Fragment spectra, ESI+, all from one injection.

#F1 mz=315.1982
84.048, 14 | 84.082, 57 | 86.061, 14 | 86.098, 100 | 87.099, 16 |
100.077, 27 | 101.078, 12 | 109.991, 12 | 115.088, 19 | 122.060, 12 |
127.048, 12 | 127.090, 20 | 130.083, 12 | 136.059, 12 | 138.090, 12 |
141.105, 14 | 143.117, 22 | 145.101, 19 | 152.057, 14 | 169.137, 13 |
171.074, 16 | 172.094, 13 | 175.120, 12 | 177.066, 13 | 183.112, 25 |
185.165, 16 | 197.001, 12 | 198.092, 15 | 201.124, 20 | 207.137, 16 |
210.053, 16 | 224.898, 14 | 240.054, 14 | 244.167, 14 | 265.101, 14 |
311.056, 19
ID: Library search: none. No formula scored well. Fragments with one fitting formula: 115.088 C5H11N2O+, 86.098 C5H12N+, 86.061 C4H8NO+, 84.082 C5H10N+. Possible markers: 86.098 (leucine or isoleucine immonium), 84.082 (lysine or pipecolate immonium). Eluted at 1.3 min.

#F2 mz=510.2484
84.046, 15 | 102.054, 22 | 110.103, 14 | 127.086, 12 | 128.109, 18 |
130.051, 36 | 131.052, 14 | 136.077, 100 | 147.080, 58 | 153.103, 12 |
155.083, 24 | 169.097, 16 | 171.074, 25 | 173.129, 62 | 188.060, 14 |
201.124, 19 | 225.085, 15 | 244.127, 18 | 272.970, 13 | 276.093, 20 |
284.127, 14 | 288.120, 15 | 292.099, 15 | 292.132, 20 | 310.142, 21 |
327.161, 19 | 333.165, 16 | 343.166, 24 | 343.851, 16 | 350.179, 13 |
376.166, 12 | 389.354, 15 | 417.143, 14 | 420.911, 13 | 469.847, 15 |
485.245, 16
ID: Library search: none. No formula scored well. Fragments with one fitting formula: 130.051 C5H8NO3+, 128.109 C7H14NO+, 84.046 C4H6NO+. Possible markers: 84.046 (glutamate or glutamine fragment). Eluted at 1.8 min.

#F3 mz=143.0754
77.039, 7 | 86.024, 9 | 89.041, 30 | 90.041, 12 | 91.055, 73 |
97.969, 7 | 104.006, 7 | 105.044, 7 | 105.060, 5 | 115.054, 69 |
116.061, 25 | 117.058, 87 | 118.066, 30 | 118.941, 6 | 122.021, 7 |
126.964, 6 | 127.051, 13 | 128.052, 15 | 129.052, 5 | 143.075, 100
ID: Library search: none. No formula scored well. Fragments with one fitting formula: 77.039 C6H5+. Eluted at 2.1 min.

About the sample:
Sample origin: Prevotella nigrescens
Acquired on: maXis
Sample metadata: time: 72 h anaerobic incubation; medium: fecal culture medium with bile salts; strain: Prevotella nigrescens F0103; method: polar C18 reverse phase, positive ESI, maXis Q-ToF; extract: methanol; material: bacterial culture
Dataset: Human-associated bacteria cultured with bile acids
